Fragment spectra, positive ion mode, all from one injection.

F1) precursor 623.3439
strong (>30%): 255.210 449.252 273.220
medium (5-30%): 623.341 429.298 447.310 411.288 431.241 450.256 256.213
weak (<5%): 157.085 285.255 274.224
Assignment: Likely formula C33H50O11 ([M+H]+, ion C33H51O11+). Class: Steroids and steroid derivatives. It comes off at 36.6 min.
Annotated peaks: 623.341 precursor; 449.252 C25H37O7+ (C8H14O4 lost); 447.310 C27H43O5+ (C6H8O6 lost); 431.241 C25H35O6+ (C8H16O5 lost); 429.298 C27H41O4+ (C6H10O7 lost); 411.288 C27H39O3+; 273.220 C19H29O+; 255.210 C19H27+; 157.085 C8H13O3+
Structure candidates for C33H50O11 [M+H]+, most likely first: CC1C2C(CC3C4CCC5CC(OC6OC(C(=O)O)C(O)C(O)C6O)CCC5(C)C4CCC32C)OC12CCC(C(=O)O)CO2 (in silico), p=12%; something else, p=88%

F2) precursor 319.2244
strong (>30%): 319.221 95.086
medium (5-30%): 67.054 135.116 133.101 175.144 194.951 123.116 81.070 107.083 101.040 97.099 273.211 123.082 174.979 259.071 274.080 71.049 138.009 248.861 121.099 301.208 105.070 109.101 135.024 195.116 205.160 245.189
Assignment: Low-mass fragments fit 135.116 C10H15+, 123.116 C9H15+, 109.101 C8H13+, 105.070 C8H9+, 95.086 C7H11+, 81.070 C6H9+, 71.049 C4H7O+, 67.054 C5H7+. No formula scored well. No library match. It comes off at 36.3 min.

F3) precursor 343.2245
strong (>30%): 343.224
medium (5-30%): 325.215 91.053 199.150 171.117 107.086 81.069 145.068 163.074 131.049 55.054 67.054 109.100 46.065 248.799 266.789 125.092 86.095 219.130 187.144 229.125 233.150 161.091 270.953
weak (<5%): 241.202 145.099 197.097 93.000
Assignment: Low-mass fragments fit 171.117 C13H15+, 109.100 C8H13+, 107.086 C8H11+, 86.095 C5H12N+, 81.069 C6H9+, 67.054 C5H7+, 55.054 C4H7+, 46.065 C2H8N+. Possible markers: 86.095 (leucine or isoleucine immonium). No formula scored well. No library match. It comes off at 37.4 min.

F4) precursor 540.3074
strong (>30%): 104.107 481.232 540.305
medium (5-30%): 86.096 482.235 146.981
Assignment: Likely formula C26H48NO7P ([M+Na]+, ion C26H48NNaO7P+). Class: Glycerophospholipids. It comes off at 37.5 min.
Annotated peaks: 540.305 precursor; 481.232 C23H39NaO7P+ (C3H9N lost); 146.981 C2H5NaO4P+; 104.107 C5H14NO+; 86.096 C5H12N+

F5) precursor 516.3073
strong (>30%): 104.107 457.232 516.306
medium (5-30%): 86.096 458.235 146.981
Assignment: Ion formula probably C24H48NNaO7P+. This ion alone may not settle the call. It comes off at 37.8 min.
Annotated peaks: 516.306 precursor; 457.232 C21H39NaO7P+ (C3H9N lost); 146.981 C2H5NaO4P+; 104.107 C5H14NO+; 86.096 C5H12N+

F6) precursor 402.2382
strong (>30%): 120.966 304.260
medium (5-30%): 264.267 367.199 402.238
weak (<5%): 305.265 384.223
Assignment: Composition C18H38NNaO5P+; not identified further. It comes off at 37.5 min.

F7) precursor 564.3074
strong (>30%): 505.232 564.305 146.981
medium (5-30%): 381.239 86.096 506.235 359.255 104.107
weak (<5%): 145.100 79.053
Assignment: Probably LPC 20:5, C28H48NO7P, as [M+Na]+. It comes off at 37.2 min.
Annotated peaks: 564.305 precursor; 505.232 C25H39NaO7P+ (C3H9N lost); 359.255 C21H36NaO3+; 146.981 C2H5NaO4P+; 104.107 C5H14NO+; 86.096 C5H12N+

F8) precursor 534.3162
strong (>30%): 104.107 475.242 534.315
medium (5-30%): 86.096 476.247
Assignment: A weak lead: LPC 16:0;O, C24H50NO8P, [M+Na]+. It comes off at 37.8 min.
Annotated peaks: 534.315 precursor; 475.242 C21H41NaO8P+ (C3H9N lost); 104.107 C5H14NO+; 86.096 C5H12N+

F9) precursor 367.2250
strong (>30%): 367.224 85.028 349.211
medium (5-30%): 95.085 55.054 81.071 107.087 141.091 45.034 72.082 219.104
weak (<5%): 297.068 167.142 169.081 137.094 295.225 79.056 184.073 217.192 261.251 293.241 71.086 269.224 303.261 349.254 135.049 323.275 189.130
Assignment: Low-mass fragments fit 141.091 C8H13O2+, 95.085 C7H11+, 85.028 C4H5O2+, 71.086 C5H11+, 55.054 C4H7+, 45.034 C2H5O+. Formula candidates: C22H32NaO3+, score 0.34. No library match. It comes off at 37.6 min.

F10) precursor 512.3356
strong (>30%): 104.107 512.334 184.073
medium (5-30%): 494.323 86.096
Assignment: A weak lead: LPC 16:0;O, C24H50NO8P, [M+H]+. It comes off at 37.7 min.
Annotated peaks: 512.334 precursor; 494.323 C24H49NO7P+ (H2O lost); 184.073 C5H15NO4P+; 104.107 C5H14NO+; 86.096 C5H12N+

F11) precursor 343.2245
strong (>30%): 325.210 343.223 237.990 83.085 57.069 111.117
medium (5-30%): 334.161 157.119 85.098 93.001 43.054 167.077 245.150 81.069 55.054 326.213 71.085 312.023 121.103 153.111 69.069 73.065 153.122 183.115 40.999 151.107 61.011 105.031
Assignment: Ion formula probably C20H32NaO3+. It comes off at 38.0 min.

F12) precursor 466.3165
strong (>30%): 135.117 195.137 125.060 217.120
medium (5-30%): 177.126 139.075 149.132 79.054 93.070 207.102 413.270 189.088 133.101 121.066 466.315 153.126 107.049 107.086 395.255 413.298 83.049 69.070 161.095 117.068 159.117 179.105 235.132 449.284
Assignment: Likely formula C26H40O6 ([M+NH4]+, ion C26H44NO6+). It comes off at 37.2 min.
Annotated peaks: 466.315 precursor; 395.255 C26H35O3+ (H9NO3 lost); 235.132 C14H19O3+; 195.137 C12H19O2+; 177.126 C12H17O+; 161.095 C11H13O+; 159.117 C12H15+; 153.126 C10H17O+; 149.132 C11H17+; 139.075 C8H11O2+; 135.117 C10H15+; 133.101 C10H13+; 125.060 C7H9O2+; 107.086 C8H11+; 107.049 C7H7O+; 93.070 C7H9+; 83.049 C5H7O+; 79.054 C6H7+; 69.070 C5H9+

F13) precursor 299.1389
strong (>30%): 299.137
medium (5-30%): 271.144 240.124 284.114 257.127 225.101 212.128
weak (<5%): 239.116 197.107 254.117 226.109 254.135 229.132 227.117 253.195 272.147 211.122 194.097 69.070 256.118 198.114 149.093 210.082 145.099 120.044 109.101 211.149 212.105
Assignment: Ion formula probably C17H19N2O3+. The call may need more than this one scan. It comes off at 36.4 min.
Annotated peaks: 299.137 precursor; 284.114 C16H16N2O3+•; 271.144 C16H19N2O2+ (CO lost); 257.127 C15H17N2O2+ (C2H2O lost); 254.117 C16H16NO2+ (CH3NO lost); 240.124 C15H16N2O+•; 227.117 C14H15N2O+ (C3H4O2 lost); 226.109 C14H14N2O+•; 225.101 C14H13N2O+ (C3H6O2 lost); 211.122 C14H15N2+ (C3H4O3 lost); 197.107 C13H13N2+ (C4H6O3 lost); 120.044 C7H6NO+ (C10H13NO2 lost); 109.101 C8H13+ (C9H6N2O3 lost); 69.070 C5H9+

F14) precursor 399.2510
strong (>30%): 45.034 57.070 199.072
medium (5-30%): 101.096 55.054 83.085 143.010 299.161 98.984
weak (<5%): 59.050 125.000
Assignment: Likely Tri(butoxyethyl)phosphate, CCCCOCCOP(=O)(OCCOCCCC)OCCOCCCC (C18H39O7P, [M+H]+). It comes off at 36.4 min.
Annotated peaks: 299.161 C12H28O6P+ (C6H12O lost); 199.072 C6H16O5P+; 143.010 C2H8O5P+; 101.096 C6H13O+; 98.984 H4O4P+; 83.085 C6H11+; 59.050 C3H7O+; 57.070 C4H9+; 55.054 C4H7+; 45.034 C2H5O+
Structure candidates for C18H39O7P [M+H]+, most likely first: Tri(butoxyethyl)phosphate, CCCCOCCOP(=O)(OCCOCCCC)OCCOCCCC, p=86%; tris[2-(2-methylpropoxy)ethyl] phosphate, CC(C)COCCOP(=O)(OCCOCC(C)C)OCCOCC(C)C, p=5%; something else, p=9%

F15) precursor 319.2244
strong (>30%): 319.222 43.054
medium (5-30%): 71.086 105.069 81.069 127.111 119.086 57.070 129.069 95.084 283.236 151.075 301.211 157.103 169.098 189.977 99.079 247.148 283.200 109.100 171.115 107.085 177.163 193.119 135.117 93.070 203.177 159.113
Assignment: Low-mass fragments fit 159.113 C7H15N2O2+, 135.117 C10H15+, 129.069 C10H9+, 119.086 C9H11+, 107.085 C8H11+, 93.070 C7H9+, 81.069 C6H9+, 57.070 C4H9+, 43.054 C3H7+. No formula scored well. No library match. It comes off at 37.1 min.

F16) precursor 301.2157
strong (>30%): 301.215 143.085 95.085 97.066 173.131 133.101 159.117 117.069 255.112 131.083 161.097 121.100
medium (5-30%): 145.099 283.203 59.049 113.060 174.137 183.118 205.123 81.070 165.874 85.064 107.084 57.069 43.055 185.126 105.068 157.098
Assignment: Composition C20H29O2+; not identified further. It comes off at 38.2 min.

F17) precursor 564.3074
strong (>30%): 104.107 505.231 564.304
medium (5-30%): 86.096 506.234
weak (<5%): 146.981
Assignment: A weak lead: LPC 20:5, C28H48NO7P, [M+Na]+. It comes off at 37.7 min.
Annotated peaks: 564.304 precursor; 505.231 C25H39NaO7P+ (C3H9N lost); 146.981 C2H5NaO4P+; 104.107 C5H14NO+; 86.096 C5H12N+

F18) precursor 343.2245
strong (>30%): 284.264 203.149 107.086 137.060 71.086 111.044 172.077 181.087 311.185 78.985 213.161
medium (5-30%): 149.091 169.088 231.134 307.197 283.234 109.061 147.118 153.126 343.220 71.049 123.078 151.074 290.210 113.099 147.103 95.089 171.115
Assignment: Low-mass fragments fit 137.060 C8H9O2+, 111.044 C6H7O2+, 71.086 C5H11+, 71.049 C4H7O+. No formula scored well. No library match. It comes off at 36.8 min.

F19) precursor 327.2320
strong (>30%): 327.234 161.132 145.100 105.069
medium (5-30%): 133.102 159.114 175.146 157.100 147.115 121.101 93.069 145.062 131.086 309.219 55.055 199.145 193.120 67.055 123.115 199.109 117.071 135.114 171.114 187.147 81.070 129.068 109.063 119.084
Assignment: Low-mass fragments fit 161.132 C12H17+, 157.100 C12H13+, 121.101 C9H13+, 119.084 C9H11+, 93.069 C7H9+, 81.070 C6H9+, 67.055 C5H7+, 55.055 C4H7+. No formula scored well. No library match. It comes off at 37.7 min.

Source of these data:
Source: Homo sapiens
Acquired on: 6545 Q-TOF LC/MS
Project: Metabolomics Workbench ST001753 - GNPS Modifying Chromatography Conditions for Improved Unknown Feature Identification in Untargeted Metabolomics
Tags: GNPS
Repository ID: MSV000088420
